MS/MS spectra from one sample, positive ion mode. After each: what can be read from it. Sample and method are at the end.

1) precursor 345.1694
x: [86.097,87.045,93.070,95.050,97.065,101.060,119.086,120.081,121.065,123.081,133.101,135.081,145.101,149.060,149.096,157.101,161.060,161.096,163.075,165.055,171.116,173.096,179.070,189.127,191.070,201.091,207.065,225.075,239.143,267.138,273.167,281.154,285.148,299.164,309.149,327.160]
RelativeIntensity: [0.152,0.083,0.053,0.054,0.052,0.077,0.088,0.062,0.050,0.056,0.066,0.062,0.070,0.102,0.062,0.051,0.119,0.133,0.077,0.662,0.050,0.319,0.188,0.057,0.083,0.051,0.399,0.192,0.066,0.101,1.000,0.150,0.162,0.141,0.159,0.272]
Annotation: Neutral losses: H2O to 327.160, 2 H2O to 309.149, C2H4O2 to 285.148, CH2O2 + H2O to 281.154. By mass alone: 149.096 C10H13O+, 145.101 C11H13+, 135.081 C9H11O+, 133.101 C10H13+, 123.081 C8H11O+, 120.081 C8H10N+, 119.086 C9H11+, 101.060 C5H9O2+, 97.065 C6H9O+, 95.050 C6H7O+, 93.070 C7H9+, 87.045 C4H7O2+, 86.097 C5H12N+. Often a marker: 86.097 (leucine or isoleucine immonium); isomers are possible. No confident formula. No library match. RT 5.5 min.

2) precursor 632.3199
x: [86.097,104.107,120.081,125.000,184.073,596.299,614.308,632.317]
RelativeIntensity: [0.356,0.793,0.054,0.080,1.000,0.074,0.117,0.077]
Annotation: By mass alone: 120.081 C8H10N+, 104.107 C5H14NO+, 86.097 C5H12N+. Often a marker: 104.107 (choline); isomers are possible. No confident formula. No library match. RT 5.6 min.

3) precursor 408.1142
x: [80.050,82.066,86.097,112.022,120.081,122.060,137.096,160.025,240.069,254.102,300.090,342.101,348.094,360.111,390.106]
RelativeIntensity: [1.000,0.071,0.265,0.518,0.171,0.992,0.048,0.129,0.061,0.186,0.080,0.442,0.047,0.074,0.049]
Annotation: Formula candidates: C16H26NO7S2+ (97% of fragment height). If right, neutral C16H25NO7S2, [M+H]+. If C16H26NO7S2+: peaks explained: 390.106 C16H24NO6S2+, 360.111 C15H22NO7S+, 348.094 C14H22NO5S2+, 342.101 C15H20NO6S+, 300.090 C13H18NO5S+, 254.102 C12H16NO5+, 240.069 C11H14NO3S+, 137.096 C9H13O+, 122.060 C7H8NO+, 120.081 C8H10N+, 112.022 C5H6NS+, 86.097 C5H12N+, 82.066 C5H8N+, 80.050 C5H6N+. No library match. RT 5.7 min.

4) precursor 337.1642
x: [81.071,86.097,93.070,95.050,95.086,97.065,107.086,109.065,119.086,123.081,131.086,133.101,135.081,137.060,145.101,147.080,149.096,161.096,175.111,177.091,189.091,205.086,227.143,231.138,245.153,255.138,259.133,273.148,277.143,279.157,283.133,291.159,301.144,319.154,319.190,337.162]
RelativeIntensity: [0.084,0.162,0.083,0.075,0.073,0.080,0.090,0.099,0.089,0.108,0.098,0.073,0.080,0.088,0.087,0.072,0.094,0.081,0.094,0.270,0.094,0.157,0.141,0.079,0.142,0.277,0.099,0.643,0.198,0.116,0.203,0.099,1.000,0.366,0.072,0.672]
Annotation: Neutral losses: H2O to 319.154, 2 H2O to 301.144, 3 H2O to 283.133, CH2O2 + H2O to 273.148. By mass alone: 149.096 C10H13O+, 145.101 C11H13+, 135.081 C9H11O+, 133.101 C10H13+, 131.086 C10H11+, 123.081 C8H11O+, 119.086 C9H11+, 109.065 C7H9O+, 107.086 C8H11+, 97.065 C6H9O+, 95.086 C7H11+, 95.050 C6H7O+, 93.070 C7H9+, 86.097 C5H12N+. Often a marker: 86.097 (leucine or isoleucine immonium); isomers are possible. No confident formula. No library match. RT 5.7 min.

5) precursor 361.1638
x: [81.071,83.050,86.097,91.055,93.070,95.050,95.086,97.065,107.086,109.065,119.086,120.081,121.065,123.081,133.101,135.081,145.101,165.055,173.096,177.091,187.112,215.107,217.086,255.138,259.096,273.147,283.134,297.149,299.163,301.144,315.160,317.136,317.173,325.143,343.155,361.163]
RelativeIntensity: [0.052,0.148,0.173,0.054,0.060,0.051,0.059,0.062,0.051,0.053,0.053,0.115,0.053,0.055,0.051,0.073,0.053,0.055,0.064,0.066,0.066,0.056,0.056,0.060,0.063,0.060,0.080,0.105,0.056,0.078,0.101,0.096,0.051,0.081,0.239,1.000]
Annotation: Neutral losses: H2O to 343.155, 2 H2O to 325.143, C2H4O2 to 301.144, CH2O2 + H2O to 297.149. By mass alone: 173.096 C12H13O+, 145.101 C11H13+, 135.081 C9H11O+, 133.101 C10H13+, 123.081 C8H11O+, 121.065 C8H9O+, 120.081 C8H10N+, 119.086 C9H11+, 109.065 C7H9O+, 107.086 C8H11+, 97.065 C6H9O+, 95.086 C7H11+, 95.050 C6H7O+, 93.070 C7H9+, 91.055 C7H7+, 86.097 C5H12N+, 83.050 C5H7O+. Often a marker: 120.081 (phenylalanine immonium), 91.055 (benzyl or tropylium), 86.097 (leucine or isoleucine immonium); isomers are possible. No confident formula. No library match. RT 5.7 min.

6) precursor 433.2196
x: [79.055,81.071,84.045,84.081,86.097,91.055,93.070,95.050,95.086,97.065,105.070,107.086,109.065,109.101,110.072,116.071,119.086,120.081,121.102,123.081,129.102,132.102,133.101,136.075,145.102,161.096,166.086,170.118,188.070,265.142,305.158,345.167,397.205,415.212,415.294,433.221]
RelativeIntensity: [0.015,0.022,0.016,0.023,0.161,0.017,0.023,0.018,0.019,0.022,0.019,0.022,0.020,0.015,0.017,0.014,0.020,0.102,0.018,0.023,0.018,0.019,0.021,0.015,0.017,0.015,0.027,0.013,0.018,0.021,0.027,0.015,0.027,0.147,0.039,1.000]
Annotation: By mass alone: 170.118 C9H16NO2+, 145.102 C11H13+, 133.101 C10H13+, 132.102 C6H14NO2+, 129.102 C6H13N2O+, 123.081 C8H11O+, 121.102 C9H13+, 120.081 C8H10N+, 119.086 C9H11+, 116.071 C5H10NO2+, 110.072 C5H8N3+, 109.101 C8H13+, 109.065 C7H9O+, 107.086 C8H11+, 105.070 C8H9+, 97.065 C6H9O+, 95.086 C7H11+, 95.050 C6H7O+, 93.070 C7H9+, 91.055 C7H7+, 86.097 C5H12N+, 84.045 C4H6NO+, 79.055 C6H7+. Often a marker: 120.081 (phenylalanine immonium), 86.097 (leucine or isoleucine immonium); isomers are possible. No confident formula. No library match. RT 5.8 min.

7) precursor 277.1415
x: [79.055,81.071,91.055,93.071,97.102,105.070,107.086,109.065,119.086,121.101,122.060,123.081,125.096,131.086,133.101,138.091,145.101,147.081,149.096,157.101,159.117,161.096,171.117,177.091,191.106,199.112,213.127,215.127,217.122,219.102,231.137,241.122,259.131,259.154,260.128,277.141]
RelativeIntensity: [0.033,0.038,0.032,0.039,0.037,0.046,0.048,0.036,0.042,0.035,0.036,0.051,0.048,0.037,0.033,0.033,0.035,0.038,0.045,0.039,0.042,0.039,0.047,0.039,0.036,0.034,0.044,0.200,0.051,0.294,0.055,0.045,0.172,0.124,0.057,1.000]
assignment: ["C6H7+","C6H9+","C7H7+","C7H9+","C7H13+","C8H9+","C8H11+","C7H9O+","C9H11+","C9H13+",null,"C8H11O+","C8H13O+","C10H11+","C10H13+",null,"C11H13+","C10H11O+","C10H13O+","C12H13+","C12H15+","C11H13O+","C13H15+","C11H13O2+","C12H15O2+","C14H15O+",null,"C11H19O4+","C14H17O2+",null,null,null,"C14H20NaO3+",null,null,"C14H22NaO4+ precursor"]
Annotation: Ion formula probably C14H22NaO4+. Another ion of the same compound would help confirm this. Confidence 0.81. RT 5.8 min.

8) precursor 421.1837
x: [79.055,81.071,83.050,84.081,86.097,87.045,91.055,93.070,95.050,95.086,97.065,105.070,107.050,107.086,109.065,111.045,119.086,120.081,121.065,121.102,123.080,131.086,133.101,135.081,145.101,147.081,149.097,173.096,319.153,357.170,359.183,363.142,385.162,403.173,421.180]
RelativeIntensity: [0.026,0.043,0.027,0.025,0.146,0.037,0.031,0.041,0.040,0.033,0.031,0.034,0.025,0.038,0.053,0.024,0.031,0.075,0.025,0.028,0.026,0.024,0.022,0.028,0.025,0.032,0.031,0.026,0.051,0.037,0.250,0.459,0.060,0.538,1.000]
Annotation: By mass alone: 149.097 C10H13O+, 135.081 C9H11O+, 121.102 C9H13+, 120.081 C8H10N+, 119.086 C9H11+, 109.065 C7H9O+, 107.086 C8H11+, 105.070 C8H9+, 97.065 C6H9O+, 95.086 C7H11+, 95.050 C6H7O+, 93.070 C7H9+, 91.055 C7H7+, 87.045 C4H7O2+, 86.097 C5H12N+. Often a marker: 86.097 (leucine or isoleucine immonium); isomers are possible. No confident formula. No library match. RT 5.9 min.

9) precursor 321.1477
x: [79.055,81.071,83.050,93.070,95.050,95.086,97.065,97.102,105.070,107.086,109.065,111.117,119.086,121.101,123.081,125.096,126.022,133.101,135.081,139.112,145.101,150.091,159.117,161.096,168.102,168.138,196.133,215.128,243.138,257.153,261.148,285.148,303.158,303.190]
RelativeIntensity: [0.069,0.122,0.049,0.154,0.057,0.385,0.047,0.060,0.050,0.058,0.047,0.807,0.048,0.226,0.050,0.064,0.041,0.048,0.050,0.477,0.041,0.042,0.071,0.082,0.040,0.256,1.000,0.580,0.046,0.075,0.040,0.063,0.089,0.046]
assignment: ["C6H7+","C6H9+","C5H7O+","C7H9+","C6H7O+","C7H11+","C6H9O+","C7H13+","C8H9+","C8H11+","C7H9O+","C8H15+","C9H11+","C9H13+","C8H11O+","C8H13O+","C2H8NO3S+","C10H13+","C9H11O+","C9H15O+","C11H13+","C9H12NO+","C12H15+","C11H13O+","C9H14NO2+","C10H18NO+","C11H18NO2+","C11H19O4+",null,null,null,null,null,null]
Annotation: Ion formula probably C13H25N2O5S+. Confidence 0.56. RT 6.0 min.
Structure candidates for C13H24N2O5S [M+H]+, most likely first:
CCCCCCC=CC(=O)NCC(=O)NCCS(=O)(=O)O (in silico): 14%
not listed: 86%

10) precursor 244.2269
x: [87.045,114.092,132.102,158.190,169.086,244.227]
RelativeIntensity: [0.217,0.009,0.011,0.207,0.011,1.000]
assignment: ["C4H7O2+ (*CCCC(=O)O)","C6H12NO+","C6H14NO2+","C10H24N+",null,"C14H30NO2+ precursor"]
Annotation: [M]+ of C14H30NO2, probably 3-carboxypropyl-dimethyl-octylazanium, CCCCCCCC[N+](C)(C)CCCC(=O)O. Confidence 0.78. RT 6.0 min.
Structure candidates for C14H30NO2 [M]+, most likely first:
3-carboxypropyl-dimethyl-octylazanium, CCCCCCCC[N+](C)(C)CCCC(=O)O: 78%
not listed: 22%

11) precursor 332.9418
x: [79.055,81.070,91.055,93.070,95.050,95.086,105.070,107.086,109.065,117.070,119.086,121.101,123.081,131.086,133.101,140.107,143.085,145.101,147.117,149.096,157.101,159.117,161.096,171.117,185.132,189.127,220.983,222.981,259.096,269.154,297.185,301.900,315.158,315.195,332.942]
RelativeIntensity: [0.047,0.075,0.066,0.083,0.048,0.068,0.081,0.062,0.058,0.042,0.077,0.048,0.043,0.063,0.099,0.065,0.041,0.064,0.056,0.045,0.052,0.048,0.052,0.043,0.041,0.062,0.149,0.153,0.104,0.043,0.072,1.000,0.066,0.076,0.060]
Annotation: Neutral losses: CH5N to 301.900. By mass alone: 131.086 C10H11+, 119.086 C9H11+, 109.065 C7H9O+, 107.086 C8H11+, 105.070 C8H9+, 95.086 C7H11+, 93.070 C7H9+, 91.055 C7H7+, 81.070 C6H9+. No confident formula. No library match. RT 6.1 min.

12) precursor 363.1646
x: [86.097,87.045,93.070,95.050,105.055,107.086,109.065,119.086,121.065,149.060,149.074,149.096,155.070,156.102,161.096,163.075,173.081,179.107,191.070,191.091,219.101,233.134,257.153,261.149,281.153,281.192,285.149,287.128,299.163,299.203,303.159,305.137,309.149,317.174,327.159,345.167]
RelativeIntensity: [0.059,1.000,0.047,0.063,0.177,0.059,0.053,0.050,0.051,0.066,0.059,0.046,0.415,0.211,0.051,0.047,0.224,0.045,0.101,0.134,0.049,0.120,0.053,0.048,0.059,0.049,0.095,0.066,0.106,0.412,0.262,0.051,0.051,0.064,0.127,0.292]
assignment: [null,"C4H7O2+","C7H9+","C6H7O+","C4H9O3+","C8H11+","C7H9O+","C9H11+","C8H9O+","C9H9O2+",null,"C10H13O+","C8H11O3+",null,"C11H13O+","C10H11O2+","C8H13O4+","C11H15O2+","C11H11O3+","C8H15O5+","C13H15O3+",null,null,null,null,null,null,null,null,null,null,null,null,null,null,null]
Annotation: C16H27O9+; most likely C16H26O9 as [M+H]+. No structure assigned. This scan alone may not settle the call. Confidence 0.72. RT 6.1 min.

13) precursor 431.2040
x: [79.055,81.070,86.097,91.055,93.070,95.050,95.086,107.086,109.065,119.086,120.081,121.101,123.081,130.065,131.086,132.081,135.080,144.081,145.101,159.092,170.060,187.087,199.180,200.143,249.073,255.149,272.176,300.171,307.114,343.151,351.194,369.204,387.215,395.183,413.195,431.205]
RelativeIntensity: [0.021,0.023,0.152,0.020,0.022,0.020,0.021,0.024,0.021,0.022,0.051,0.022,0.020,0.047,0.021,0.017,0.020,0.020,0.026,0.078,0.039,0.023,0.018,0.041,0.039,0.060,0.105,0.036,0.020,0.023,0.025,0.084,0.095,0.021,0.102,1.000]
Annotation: Neutral losses: H2O to 413.195, 2 H2O to 395.183, CO2 to 387.215. By mass alone: 159.092 C10H11N2+, 145.101 C11H13+, 144.081 C10H10N+, 135.080 C9H11O+, 132.081 C9H10N+, 131.086 C10H11+, 130.065 C9H8N+, 123.081 C8H11O+, 121.101 C9H13+, 120.081 C8H10N+, 119.086 C9H11+, 109.065 C7H9O+, 107.086 C8H11+, 95.086 C7H11+, 95.050 C6H7O+, 93.070 C7H9+, 91.055 C7H7+, 86.097 C5H12N+, 81.070 C6H9+, 79.055 C6H7+. Often a marker: 159.092 (tryptophan immonium), 130.065 (indole methylene), 120.081 (phenylalanine immonium); isomers are possible. Formula candidates: C20H27N6O5+ (100% of fragment height). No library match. RT 6.1 min.

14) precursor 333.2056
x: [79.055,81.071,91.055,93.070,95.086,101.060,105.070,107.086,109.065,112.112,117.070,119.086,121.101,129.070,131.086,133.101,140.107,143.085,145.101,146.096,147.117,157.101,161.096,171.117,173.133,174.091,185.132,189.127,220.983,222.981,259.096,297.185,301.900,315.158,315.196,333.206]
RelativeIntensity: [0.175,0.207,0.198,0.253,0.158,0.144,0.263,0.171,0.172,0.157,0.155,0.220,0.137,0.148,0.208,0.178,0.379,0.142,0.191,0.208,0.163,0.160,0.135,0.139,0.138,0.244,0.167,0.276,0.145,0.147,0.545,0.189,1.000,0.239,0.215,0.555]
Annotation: Neutral losses: H2O to 315.196, 2 H2O to 297.185. By mass alone: 173.133 C13H17+, 171.117 C13H15+, 157.101 C12H13+, 147.117 C11H15+, 146.096 C10H12N+, 145.101 C11H13+, 143.085 C11H11+, 140.107 C8H14NO+, 133.101 C10H13+, 131.086 C10H11+, 129.070 C10H9+, 121.101 C9H13+, 119.086 C9H11+, 117.070 C9H9+, 112.112 C7H14N+, 109.065 C7H9O+, 107.086 C8H11+, 105.070 C8H9+, 101.060 C5H9O2+, 95.086 C7H11+, 93.070 C7H9+, 91.055 C7H7+, 79.055 C6H7+. Often a marker: 91.055 (benzyl or tropylium); isomers are possible. No confident formula. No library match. RT 6.2 min.

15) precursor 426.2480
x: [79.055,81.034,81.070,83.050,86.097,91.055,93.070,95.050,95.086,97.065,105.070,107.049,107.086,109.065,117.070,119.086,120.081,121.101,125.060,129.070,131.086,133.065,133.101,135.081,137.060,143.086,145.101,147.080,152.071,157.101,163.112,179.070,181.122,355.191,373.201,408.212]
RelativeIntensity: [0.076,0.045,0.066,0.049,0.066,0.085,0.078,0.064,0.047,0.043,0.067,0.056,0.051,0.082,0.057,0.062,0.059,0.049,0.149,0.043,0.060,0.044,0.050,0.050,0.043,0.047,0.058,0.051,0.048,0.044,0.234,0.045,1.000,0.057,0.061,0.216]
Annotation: Formula candidates: C22H36NO7+ (93% of fragment height). If C22H36NO7+: peaks explained: 373.201 C22H29O5+, 355.191 C22H27O4+, 181.122 C11H17O2+, 179.070 C10H11O3+, 163.112 C11H15O+, 157.101 C12H13+, 152.071 C8H10NO2+, 147.080 C10H11O+, 145.101 C11H13+, 143.086 C11H11+, 137.060 C8H9O2+, 135.081 C9H11O+, 133.101 C10H13+, 133.065 C9H9O+, 131.086 C10H11+, 129.070 C10H9+, 125.060 C7H9O2+, 121.101 C9H13+, 119.086 C9H11+, 117.070 C9H9+, 109.065 C7H9O+, 107.086 C8H11+, 107.049 C7H7O+, 105.070 C8H9+, 97.065 C6H9O+, 95.086 C7H11+, 95.050 C6H7O+, 93.070 C7H9+, 91.055 C7H7+, 83.050 C5H7O+, 81.070 C6H9+, 81.034 C5H5O+, 79.055 C6H7+. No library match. RT 6.2 min.

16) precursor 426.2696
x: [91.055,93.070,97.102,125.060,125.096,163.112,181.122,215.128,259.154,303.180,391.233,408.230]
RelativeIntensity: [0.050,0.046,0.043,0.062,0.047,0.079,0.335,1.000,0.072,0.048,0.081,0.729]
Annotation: By mass alone: 163.112 C11H15O+, 125.060 C7H9O2+. No confident formula. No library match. RT 6.3 min.

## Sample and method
Organism listed for the study: Lingulodinium
Instrument: Q Exactive
Material: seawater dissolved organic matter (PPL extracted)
Method: positive mode
Setting: coastal pier, red tide bloom
Data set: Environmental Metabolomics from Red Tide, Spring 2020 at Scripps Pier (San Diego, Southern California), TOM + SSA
